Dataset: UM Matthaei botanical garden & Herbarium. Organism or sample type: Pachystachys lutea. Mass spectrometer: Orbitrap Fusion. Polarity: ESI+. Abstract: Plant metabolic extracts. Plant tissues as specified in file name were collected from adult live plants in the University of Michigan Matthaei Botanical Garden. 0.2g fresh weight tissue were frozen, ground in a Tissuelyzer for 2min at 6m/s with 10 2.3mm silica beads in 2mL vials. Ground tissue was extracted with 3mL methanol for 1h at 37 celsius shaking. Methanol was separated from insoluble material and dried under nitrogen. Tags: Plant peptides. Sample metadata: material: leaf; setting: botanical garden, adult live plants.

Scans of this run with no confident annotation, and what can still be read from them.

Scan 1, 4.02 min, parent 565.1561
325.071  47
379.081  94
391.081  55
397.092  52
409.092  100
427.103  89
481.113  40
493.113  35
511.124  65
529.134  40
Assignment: The ion is C26H29O14+. Estimated probability 1.00.
Assigned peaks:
m/z 325.071 C18H13O6+
m/z 397.092 C21H17O8+
m/z 427.103 C22H19O9+
m/z 481.113 C25H21O10+ loss of CH8O4
m/z 493.113 C26H21O10+ loss of H8O4
m/z 511.124 C26H23O11+ loss of 3 H2O
m/z 529.134 C26H25O12+ loss of 2 H2O

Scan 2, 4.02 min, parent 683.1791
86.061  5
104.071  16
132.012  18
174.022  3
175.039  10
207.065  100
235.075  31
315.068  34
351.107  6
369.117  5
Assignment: Best ion formula, uncertain: C30H35O18+. Another ion of the same compound would help confirm this. Estimated probability 0.60.
Assigned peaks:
m/z 175.039 C10H7O3+
m/z 207.065 C11H11O4+
m/z 235.075 C16H11O2+
m/z 351.107 C17H19O8+
m/z 369.117 C17H21O9+

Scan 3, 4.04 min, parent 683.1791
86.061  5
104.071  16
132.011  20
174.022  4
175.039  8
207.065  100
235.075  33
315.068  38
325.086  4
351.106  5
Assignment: Best ion formula, uncertain: C30H35O18+. Another ion of the same compound would help confirm this. Estimated probability 0.51.
Assigned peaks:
m/z 175.039 C10H7O3+
m/z 207.065 C11H11O4+
m/z 235.075 C16H11O2+

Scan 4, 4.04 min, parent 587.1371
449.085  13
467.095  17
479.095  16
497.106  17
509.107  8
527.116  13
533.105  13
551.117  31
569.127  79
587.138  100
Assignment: [M+Na]+ of C26H28O14; best candidate, uncertain: Schaftoside, O=c1cc(-c2ccc(O)cc2)oc2c(C3OCC(O)C(O)C3O)c(O)c(C3OC(CO)C(O)C(O)C3O)c(O)c12. Estimated probability 0.62.
Ranked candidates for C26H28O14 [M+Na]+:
0.62 Schaftoside, O=c1cc(-c2ccc(O)cc2)oc2c(C3OCC(O)C(O)C3O)c(O)c(C3OC(CO)C(O)C(O)C3O)c(O)c12
0.11 Isoschaftoside, O=c1cc(-c2ccc(O)cc2)oc2c(C3OC(CO)C(O)C(O)C3O)c(O)c(C3OCC(O)C(O)C3O)c(O)c12
0.03 COc1ccc(-c2cc(=O)c3c(O)c(C4OCC(O)C(O)C4O)c(O)c(C4OCC(O)C(O)C4O)c3o2)cc1O
0.24 none of these
Assigned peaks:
m/z 449.085 C22H18NaO9+
m/z 467.095 C22H20NaO10+
m/z 479.095 C23H20NaO10+
m/z 497.106 C23H22NaO11+ loss of C3H6O3
m/z 527.116 C24H24NaO12+ loss of C2H4O2
m/z 569.127 C26H26NaO13+ loss of H2O
m/z 587.138 precursor

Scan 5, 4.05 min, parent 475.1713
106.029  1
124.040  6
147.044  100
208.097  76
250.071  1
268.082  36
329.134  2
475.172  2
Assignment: Best ion formula, uncertain: C23H27N2O9+. Another ion of the same compound would help confirm this. Estimated probability 0.66.
Assigned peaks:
m/z 124.040 C6H6NO2+
m/z 147.044 C9H7O2+
m/z 208.097 C11H14NO3+
m/z 268.082 C12H14NO6+
m/z 475.172 precursor

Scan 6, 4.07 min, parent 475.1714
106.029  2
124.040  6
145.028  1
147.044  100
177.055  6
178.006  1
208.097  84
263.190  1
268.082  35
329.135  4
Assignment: Candidate ion formulas, none certain: C23H27N2O9+ (score 0.76, explains 87%). The first would be C23H26N2O9 as [M+H]+. Assuming C23H27N2O9+: main product ions: 329.135 C14H21N2O7+, 268.082 C12H14NO6+, 208.097 C11H14NO3+, 177.055 C10H9O3+, 147.044 C9H7O2+, 124.040 C6H6NO2+.

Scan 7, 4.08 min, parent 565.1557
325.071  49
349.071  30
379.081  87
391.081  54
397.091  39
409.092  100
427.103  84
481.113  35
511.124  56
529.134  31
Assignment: The ion is C26H29O14+. Class: Flavonoids. Estimated probability 1.00.
Assigned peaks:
m/z 325.071 C18H13O6+
m/z 397.091 C21H17O8+
m/z 427.103 C22H19O9+
m/z 481.113 C25H21O10+ loss of CH8O4
m/z 511.124 C26H23O11+ loss of 3 H2O
m/z 529.134 C26H25O12+ loss of 2 H2O

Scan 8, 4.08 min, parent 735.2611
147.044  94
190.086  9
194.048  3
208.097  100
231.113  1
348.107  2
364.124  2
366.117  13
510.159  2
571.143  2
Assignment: Best ion formula, uncertain: C34H43N2O16+. Another ion of the same compound would help confirm this. Estimated probability 0.61.
Assigned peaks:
m/z 147.044 C9H7O2+
m/z 190.086 C11H12NO2+
m/z 208.097 C11H14NO3+
m/z 366.117 C17H20NO8+

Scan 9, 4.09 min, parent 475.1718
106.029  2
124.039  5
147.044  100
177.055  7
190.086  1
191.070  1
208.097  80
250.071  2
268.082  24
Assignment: Candidate ion formulas, none certain: C23H27N2O9+ (score 0.71, explains 100%). The first would be C23H26N2O9 as [M+H]+. Assuming C23H27N2O9+: peaks explained: 268.082 C12H14NO6+, 208.097 C11H14NO3+, 177.055 C10H9O3+, 147.044 C9H7O2+, 124.039 C6H6NO2+.

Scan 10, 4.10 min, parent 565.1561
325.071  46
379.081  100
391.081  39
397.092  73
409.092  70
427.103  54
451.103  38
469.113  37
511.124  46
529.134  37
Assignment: The ion is C26H29O14+. Class: Flavonoids. Estimated probability 1.00.
Assigned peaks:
m/z 325.071 C18H13O6+
m/z 397.092 C21H17O8+
m/z 427.103 C22H19O9+
m/z 451.103 C24H19O9+
m/z 469.113 C24H21O10+ loss of C2H8O4
m/z 511.124 C26H23O11+ loss of 3 H2O
m/z 529.134 C26H25O12+ loss of 2 H2O

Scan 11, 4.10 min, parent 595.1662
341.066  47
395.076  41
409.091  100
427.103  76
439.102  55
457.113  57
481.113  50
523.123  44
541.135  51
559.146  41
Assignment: The ion is C27H31O15+. Estimated probability 1.00.
Assigned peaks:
m/z 341.066 C18H13O7+
m/z 427.103 C22H19O9+
m/z 457.113 C23H21O10+
m/z 481.113 C25H21O10+
m/z 523.123 C27H23O11+ loss of H8O4
m/z 541.135 C27H25O12+ loss of 3 H2O
m/z 559.146 C27H27O13+ loss of 2 H2O

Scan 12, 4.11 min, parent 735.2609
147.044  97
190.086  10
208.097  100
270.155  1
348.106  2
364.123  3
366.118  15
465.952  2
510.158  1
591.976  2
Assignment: Best ion formula, uncertain: C34H43N2O16+. Another ion of the same compound would help confirm this. Estimated probability 0.60.
Assigned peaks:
m/z 147.044 C9H7O2+
m/z 190.086 C11H12NO2+
m/z 208.097 C11H14NO3+
m/z 366.118 C17H20NO8+

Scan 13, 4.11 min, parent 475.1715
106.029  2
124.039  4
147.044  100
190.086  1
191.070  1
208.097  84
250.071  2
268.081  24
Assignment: Candidate ion formulas, none certain: C23H27N2O9+ (score 0.71, explains 100%). The first would be C23H26N2O9 as [M+H]+. Assuming C23H27N2O9+: fragment formulas: 268.081 C12H14NO6+, 208.097 C11H14NO3+, 147.044 C9H7O2+, 124.039 C6H6NO2+.

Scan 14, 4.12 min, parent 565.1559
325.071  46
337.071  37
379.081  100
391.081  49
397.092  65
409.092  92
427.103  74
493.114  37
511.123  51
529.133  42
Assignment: The ion is C26H29O14+. Class: Flavonoids. Estimated probability 1.00.
Assigned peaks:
m/z 325.071 C18H13O6+
m/z 337.071 C19H13O6+
m/z 397.092 C21H17O8+
m/z 427.103 C22H19O9+
m/z 493.114 C26H21O10+ loss of H8O4
m/z 511.123 C26H23O11+ loss of 3 H2O
m/z 529.133 C26H25O12+ loss of 2 H2O

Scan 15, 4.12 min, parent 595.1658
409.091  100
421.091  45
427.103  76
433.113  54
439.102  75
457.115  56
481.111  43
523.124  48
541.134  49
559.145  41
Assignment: The ion is C27H31O15+. Estimated probability 1.00.
Assigned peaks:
m/z 427.103 C22H19O9+
m/z 433.113 C21H21O10+
m/z 457.115 C23H21O10+
m/z 523.124 C27H23O11+ loss of H8O4
m/z 541.134 C27H25O12+ loss of 3 H2O
m/z 559.145 C27H27O13+ loss of 2 H2O

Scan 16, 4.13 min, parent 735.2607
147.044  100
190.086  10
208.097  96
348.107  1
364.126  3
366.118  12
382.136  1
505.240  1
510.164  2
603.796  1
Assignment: Best ion formula, uncertain: C34H43N2O16+. Another ion of the same compound would help confirm this. Estimated probability 0.53.
Assigned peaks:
m/z 147.044 C9H7O2+
m/z 190.086 C11H12NO2+
m/z 208.097 C11H14NO3+
m/z 366.118 C17H20NO8+

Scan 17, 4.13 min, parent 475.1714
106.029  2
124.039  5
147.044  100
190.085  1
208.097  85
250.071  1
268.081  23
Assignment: Candidate ion formulas, none certain: C23H27N2O9+ (score 0.73, explains 96%). The first would be C23H26N2O9 as [M+H]+. Assuming C23H27N2O9+: fragment formulas: 268.081 C12H14NO6+, 208.097 C11H14NO3+, 147.044 C9H7O2+, 124.039 C6H6NO2+.

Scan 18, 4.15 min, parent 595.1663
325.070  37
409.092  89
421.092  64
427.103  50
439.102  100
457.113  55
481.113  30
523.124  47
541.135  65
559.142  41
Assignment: The ion is C27H31O15+. Estimated probability 1.00.
Assigned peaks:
m/z 325.070 C18H13O6+
m/z 427.103 C22H19O9+
m/z 457.113 C23H21O10+
m/z 481.113 C25H21O10+
m/z 523.124 C27H23O11+ loss of H8O4
m/z 541.135 C27H25O12+ loss of 3 H2O

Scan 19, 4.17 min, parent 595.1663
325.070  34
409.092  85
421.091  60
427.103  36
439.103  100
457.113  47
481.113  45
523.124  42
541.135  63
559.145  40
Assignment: The ion is C27H31O15+. Estimated probability 1.00.
Assigned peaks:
m/z 325.070 C18H13O6+
m/z 427.103 C22H19O9+
m/z 457.113 C23H21O10+
m/z 481.113 C25H21O10+
m/z 523.124 C27H23O11+ loss of H8O4
m/z 541.135 C27H25O12+ loss of 3 H2O
m/z 559.145 C27H27O13+ loss of 2 H2O

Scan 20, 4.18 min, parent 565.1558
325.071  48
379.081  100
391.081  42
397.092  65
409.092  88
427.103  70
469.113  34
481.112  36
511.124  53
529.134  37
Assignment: The ion is C26H29O14+. Class: Flavonoids. Estimated probability 1.00.
Assigned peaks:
m/z 325.071 C18H13O6+
m/z 397.092 C21H17O8+
m/z 427.103 C22H19O9+
m/z 469.113 C24H21O10+ loss of C2H8O4
m/z 481.112 C25H21O10+ loss of CH8O4
m/z 511.124 C26H23O11+ loss of 3 H2O
m/z 529.134 C26H25O12+ loss of 2 H2O

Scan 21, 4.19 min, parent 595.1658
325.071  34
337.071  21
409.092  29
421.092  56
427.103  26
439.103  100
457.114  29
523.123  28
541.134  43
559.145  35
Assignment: The ion is C27H31O15+. Estimated probability 1.00.
Assigned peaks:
m/z 325.071 C18H13O6+
m/z 337.071 C19H13O6+
m/z 427.103 C22H19O9+
m/z 457.114 C23H21O10+
m/z 523.123 C27H23O11+ loss of H8O4
m/z 541.134 C27H25O12+ loss of 3 H2O
m/z 559.145 C27H27O13+ loss of 2 H2O

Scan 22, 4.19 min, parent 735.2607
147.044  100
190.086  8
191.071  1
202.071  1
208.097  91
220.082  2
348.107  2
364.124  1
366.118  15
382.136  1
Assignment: Candidate ion formulas, none certain: C34H43N2O16+ (score 0.46, explains 100%).

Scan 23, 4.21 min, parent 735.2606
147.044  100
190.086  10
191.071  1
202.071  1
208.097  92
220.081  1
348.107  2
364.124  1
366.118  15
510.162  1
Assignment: Candidate ion formulas, none certain: C34H43N2O16+ (score 0.49, explains 97%).

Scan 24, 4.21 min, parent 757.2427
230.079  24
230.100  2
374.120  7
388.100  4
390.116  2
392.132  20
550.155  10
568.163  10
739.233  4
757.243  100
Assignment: Mass differences fit H2O to 739.233. Candidate ion formulas, none certain: C34H40F3N2O14+ (score 0.50, explains 91%); C37H44BrF2N4O6+ (score 0.50, explains 94%).

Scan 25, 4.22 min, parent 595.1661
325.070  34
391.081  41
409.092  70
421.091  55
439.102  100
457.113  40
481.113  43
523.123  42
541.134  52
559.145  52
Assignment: The ion is C27H31O15+. Estimated probability 1.00.
Assigned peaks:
m/z 325.070 C18H13O6+
m/z 457.113 C23H21O10+
m/z 481.113 C25H21O10+
m/z 523.123 C27H23O11+ loss of H8O4
m/z 541.134 C27H25O12+ loss of 3 H2O
m/z 559.145 C27H27O13+ loss of 2 H2O

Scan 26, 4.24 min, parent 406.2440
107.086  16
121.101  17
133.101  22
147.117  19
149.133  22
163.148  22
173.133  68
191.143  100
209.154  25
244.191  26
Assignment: The ion is C19H36NO8+. A better scan would help confirm this. Estimated probability 0.90.
Assigned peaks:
m/z 107.086 C8H11+
m/z 121.101 C9H13+
m/z 133.101 C10H13+
m/z 147.117 C11H15+
m/z 149.133 C11H17+
m/z 163.148 C12H19+
m/z 173.133 C13H17+
m/z 191.143 C13H19O+
m/z 209.154 C13H21O2+
m/z 244.191 C13H26NO3+

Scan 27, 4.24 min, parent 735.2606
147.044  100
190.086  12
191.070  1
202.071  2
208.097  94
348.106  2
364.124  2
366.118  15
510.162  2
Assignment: Candidate ion formulas, none certain: C34H43N2O16+ (score 0.43, explains 100%).

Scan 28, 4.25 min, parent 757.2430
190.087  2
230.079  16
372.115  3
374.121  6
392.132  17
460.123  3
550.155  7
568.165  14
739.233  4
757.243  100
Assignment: Mass differences fit H2O to 739.233.

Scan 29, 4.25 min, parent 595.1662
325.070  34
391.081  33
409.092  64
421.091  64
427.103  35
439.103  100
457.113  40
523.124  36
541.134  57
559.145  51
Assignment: The ion is C27H31O15+. Estimated probability 1.00.
Assigned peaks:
m/z 325.070 C18H13O6+
m/z 427.103 C22H19O9+
m/z 457.113 C23H21O10+
m/z 523.124 C27H23O11+ loss of H8O4
m/z 541.134 C27H25O12+ loss of 3 H2O
m/z 559.145 C27H27O13+ loss of 2 H2O

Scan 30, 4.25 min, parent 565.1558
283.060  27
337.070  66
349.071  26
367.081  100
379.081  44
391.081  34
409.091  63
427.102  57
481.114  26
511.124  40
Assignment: C26H29O14+; most likely C26H28O14 as [M+H]+. No structure assigned. A better scan would help confirm this. Estimated probability 0.92.
Ranked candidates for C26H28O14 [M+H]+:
0.30 O=c1cc(-c2ccc(O)cc2)oc2c(C3OC(CO)C(O)C(O)C3OC3OCC(O)C(O)C3O)c(O)cc(O)c12
0.11 Isovitexin 2''-O-arabinoside, O=c1cc(-c2ccc(O)cc2)oc2cc(O)c(C3OC(CO)C(O)C(O)C3OC3OCC(O)C(O)C3O)c(O)c12
0.59 none of these
Assigned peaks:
m/z 283.060 C16H11O5+
m/z 337.070 C19H13O6+
m/z 367.081 C20H15O7+
m/z 427.102 C22H19O9+
m/z 481.114 C25H21O10+ loss of CH8O4
m/z 511.124 C26H23O11+ loss of 3 H2O

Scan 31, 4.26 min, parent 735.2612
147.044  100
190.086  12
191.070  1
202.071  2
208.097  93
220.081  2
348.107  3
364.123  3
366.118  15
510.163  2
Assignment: Candidate ion formulas, none certain: C34H43N2O16+ (score 0.48, explains 100%).

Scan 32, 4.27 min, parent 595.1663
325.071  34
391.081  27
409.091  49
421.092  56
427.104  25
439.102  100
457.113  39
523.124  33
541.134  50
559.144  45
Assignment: The ion is C27H31O15+. Estimated probability 1.00.
Assigned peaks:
m/z 325.071 C18H13O6+
m/z 427.104 C22H19O9+
m/z 457.113 C23H21O10+
m/z 523.124 C27H23O11+ loss of H8O4
m/z 541.134 C27H25O12+ loss of 3 H2O
m/z 559.144 C27H27O13+ loss of 2 H2O

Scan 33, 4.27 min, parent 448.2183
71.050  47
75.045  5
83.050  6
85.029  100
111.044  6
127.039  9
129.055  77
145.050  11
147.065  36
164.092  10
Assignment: [M+NH4]+ of C20H30O10; a weak lead is CC1OC(OC2C(O)C(CO)OC(OCCc3ccccc3)C2O)C(O)C(O)C1O or something close to it. Class: Organooxygen compounds. Estimated probability 0.52.
Ranked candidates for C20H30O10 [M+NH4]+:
0.30 2-Phenylethyl D-rutinoside, CC1OC(OCC2OC(OCCc3ccccc3)C(O)C(O)C2O)C(O)C(O)C1O
0.05 CC1OC(OC2C(O)C(CO)OC(OCCc3ccccc3)C2O)C(O)C(O)C1O
0.04 CC1OC(OC2C(OCCc3ccccc3)OC(CO)C(O)C2O)C(O)C(O)C1O
0.61 none of these
Assigned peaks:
m/z 71.050 C4H7O+
m/z 75.045 C3H7O2+
m/z 83.050 C5H7O+
m/z 85.029 C4H5O2+
m/z 111.044 C6H7O2+
m/z 127.039 C6H7O3+
m/z 129.055 C6H9O3+
m/z 145.050 C6H9O4+
m/z 147.065 C6H11O4+
m/z 164.092 C6H14NO4+

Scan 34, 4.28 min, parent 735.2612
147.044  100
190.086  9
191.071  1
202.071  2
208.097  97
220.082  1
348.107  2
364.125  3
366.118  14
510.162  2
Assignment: Candidate ion formulas, none certain: C34H43N2O16+ (score 0.47, explains 100%).
